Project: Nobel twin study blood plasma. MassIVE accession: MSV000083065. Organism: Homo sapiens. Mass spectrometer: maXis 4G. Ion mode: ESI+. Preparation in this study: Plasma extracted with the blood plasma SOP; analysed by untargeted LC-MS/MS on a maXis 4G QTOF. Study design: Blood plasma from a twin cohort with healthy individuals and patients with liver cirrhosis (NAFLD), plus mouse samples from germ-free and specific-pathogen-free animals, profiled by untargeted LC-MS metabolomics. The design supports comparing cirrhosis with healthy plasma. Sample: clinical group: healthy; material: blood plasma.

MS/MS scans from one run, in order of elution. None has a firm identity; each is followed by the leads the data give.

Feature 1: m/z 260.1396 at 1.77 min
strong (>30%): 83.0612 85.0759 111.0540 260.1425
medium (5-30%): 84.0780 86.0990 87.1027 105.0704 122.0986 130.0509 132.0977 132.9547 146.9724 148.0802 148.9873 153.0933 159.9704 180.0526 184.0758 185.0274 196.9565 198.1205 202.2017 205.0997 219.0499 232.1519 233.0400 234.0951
By mass alone: 105.0704 C8H9+, 85.0759 C4H9N2+.

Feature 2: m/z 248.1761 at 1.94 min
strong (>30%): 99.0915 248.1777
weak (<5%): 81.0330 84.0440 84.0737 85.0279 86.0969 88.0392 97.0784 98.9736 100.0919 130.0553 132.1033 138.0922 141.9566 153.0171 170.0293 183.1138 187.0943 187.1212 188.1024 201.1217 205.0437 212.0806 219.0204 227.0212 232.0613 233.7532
By mass alone: 99.0915 C5H11N2+.

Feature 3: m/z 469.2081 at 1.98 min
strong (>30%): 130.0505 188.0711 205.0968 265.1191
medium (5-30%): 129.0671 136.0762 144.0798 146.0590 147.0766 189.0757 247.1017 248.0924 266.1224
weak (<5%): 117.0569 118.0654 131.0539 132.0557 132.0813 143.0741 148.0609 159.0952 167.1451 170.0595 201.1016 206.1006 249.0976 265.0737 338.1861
Ion formula probably C24H29N4O6+. Class: Carboxylic acids and derivatives. (p = 0.76).
Peak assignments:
- 118.0654 = C8H8N+
- 130.0505 = C5H8NO3+
- 136.0762 = C8H10NO+
- 146.0590 = C7H6N4+•
- 147.0766 = C5H11N2O3+
- 170.0595 = C11H8NO+
- 188.0711 = C11H10NO2+
- 205.0968 = C11H13N2O2+
- 248.0924 = C13H14NO4+
- 249.0976 = C11H13N4O3+
- 265.1191 = C13H17N2O4+

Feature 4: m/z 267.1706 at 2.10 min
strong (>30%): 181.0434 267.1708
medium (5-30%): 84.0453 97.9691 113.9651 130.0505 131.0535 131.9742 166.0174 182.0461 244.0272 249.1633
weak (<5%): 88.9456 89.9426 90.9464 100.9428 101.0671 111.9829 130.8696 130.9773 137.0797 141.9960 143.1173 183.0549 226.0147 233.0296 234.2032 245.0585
Ion formula probably C14H23N2O3+.

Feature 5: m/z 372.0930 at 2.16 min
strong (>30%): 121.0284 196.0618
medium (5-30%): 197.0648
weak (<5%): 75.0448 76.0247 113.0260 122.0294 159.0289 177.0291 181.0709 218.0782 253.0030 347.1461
Ion formula probably C15H18NO10+. A better scan would help confirm this.

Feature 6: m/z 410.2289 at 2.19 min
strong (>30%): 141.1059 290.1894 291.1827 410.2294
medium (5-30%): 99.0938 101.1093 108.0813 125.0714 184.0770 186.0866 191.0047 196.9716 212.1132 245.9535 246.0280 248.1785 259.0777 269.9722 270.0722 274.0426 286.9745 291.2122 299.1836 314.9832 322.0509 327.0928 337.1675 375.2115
By mass alone: 125.0714 C6H9N2O+, 108.0813 C7H10N+.

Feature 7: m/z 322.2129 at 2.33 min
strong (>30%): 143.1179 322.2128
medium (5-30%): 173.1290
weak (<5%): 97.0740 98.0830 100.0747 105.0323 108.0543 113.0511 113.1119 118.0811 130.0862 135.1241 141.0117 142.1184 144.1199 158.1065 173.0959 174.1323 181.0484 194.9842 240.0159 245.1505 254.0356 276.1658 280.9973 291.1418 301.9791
Tentatively O-Desarylranolazine, Cc1cccc(C)c1NC(=O)CN1CCN(CC(O)CO)CC1 (C17H27N3O3, [M+H]+). A better scan would help confirm this. (p = 0.56).
Ranked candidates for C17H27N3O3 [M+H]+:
- O-Desarylranolazine, Cc1cccc(C)c1NC(=O)CN1CCN(CC(O)CO)CC1 (0.56)
- none of these (0.44)
Peak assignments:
- 130.0862 = C6H12NO2+
- 143.1179 = C7H15N2O+
- 173.1290 = C8H17N2O2+
- 322.2128 = precursor

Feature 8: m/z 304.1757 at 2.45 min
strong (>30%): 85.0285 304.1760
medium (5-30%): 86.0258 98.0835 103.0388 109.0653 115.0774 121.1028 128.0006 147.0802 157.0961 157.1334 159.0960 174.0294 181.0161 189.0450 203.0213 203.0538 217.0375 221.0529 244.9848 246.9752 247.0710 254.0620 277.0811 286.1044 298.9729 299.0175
Ion formula probably C14H26NO6+.

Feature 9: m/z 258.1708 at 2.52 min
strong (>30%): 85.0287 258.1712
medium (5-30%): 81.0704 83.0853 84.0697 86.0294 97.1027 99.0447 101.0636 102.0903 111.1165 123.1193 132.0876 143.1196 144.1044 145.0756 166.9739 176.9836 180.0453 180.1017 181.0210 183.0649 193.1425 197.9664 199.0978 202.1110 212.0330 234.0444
Ion formula probably C13H24NO4+.

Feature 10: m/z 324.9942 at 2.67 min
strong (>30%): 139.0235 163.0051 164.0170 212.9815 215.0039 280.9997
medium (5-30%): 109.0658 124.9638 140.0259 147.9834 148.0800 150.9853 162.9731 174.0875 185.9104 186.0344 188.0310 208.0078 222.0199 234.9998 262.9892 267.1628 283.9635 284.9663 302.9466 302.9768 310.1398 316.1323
Unassigned.

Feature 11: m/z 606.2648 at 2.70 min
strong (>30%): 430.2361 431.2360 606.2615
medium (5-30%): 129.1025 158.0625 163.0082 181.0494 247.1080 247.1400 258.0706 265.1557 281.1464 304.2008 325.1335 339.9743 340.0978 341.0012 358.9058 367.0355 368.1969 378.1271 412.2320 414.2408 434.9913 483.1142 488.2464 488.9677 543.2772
By mass alone: 129.1025 C6H13N2O+.

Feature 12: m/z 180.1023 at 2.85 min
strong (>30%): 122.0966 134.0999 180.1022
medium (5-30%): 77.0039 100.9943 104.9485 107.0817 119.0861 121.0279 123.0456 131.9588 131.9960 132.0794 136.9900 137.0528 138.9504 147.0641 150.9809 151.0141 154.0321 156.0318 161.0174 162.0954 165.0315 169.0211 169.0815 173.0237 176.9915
Ion C10H14NO2+, likely [M+H]+ of C10H13NO2; structure open.

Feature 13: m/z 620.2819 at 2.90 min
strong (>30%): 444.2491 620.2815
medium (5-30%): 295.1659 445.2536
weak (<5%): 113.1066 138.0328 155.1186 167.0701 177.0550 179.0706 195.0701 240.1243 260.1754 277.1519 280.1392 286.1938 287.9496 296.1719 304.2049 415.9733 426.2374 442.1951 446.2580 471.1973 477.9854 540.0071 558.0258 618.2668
Formula candidates: C22H46N5O13S+ (score 0.21, explains 93%). Precursor loses C6H8O6 to 444.2491. By mass alone: 155.1186 C8H15N2O+.

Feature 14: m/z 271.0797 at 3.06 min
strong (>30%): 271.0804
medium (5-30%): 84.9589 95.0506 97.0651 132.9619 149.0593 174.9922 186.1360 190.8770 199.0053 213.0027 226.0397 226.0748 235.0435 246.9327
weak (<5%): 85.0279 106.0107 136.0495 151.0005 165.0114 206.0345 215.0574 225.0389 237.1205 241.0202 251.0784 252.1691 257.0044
Precursor loses C2H6O to 225.0389. By mass alone: 97.0651 C6H9O+.

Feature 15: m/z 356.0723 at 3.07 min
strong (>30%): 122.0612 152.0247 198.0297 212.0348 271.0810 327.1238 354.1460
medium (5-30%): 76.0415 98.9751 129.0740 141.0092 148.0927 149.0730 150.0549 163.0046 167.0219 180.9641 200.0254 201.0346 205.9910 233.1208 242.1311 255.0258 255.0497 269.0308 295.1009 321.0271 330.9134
Ion formula probably C16H19ClNO4S+. A better scan would help confirm this.

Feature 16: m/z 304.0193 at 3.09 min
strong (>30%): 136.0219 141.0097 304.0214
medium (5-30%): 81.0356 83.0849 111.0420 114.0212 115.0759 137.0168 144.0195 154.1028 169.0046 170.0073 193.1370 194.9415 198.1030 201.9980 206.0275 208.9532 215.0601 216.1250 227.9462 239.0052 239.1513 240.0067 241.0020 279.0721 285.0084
Ion formula probably C15H11ClNO2S+. (p = 0.53).
Peak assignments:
- 136.0219 = C7H6NS+
- 141.0097 = C7H6ClO+
- 169.0046 = C8H6ClO2+
- 206.0275 = C10H8NO2S+
- 304.0214 = precursor

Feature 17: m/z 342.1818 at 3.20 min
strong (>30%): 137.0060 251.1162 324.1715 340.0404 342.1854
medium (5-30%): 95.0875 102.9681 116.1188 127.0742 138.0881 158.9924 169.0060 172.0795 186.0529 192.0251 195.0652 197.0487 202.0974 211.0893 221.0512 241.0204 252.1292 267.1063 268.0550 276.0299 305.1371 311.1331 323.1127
Precursor loses H2O to 324.1715. By mass alone: 116.1188 C5H14N3+.

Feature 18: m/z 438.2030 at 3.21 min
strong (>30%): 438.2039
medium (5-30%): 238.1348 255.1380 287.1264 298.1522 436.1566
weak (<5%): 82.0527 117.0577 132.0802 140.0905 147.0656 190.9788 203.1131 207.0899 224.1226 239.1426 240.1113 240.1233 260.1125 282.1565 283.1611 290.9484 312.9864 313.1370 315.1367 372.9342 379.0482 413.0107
By mass alone: 147.0656 C6H11O4+.

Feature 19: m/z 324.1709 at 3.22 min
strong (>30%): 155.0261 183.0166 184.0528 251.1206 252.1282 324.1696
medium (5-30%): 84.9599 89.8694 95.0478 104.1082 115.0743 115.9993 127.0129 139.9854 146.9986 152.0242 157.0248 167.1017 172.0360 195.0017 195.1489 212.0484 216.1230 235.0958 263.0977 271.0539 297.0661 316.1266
Composition C19H22N3O2+; not identified further. A better scan would help confirm this.
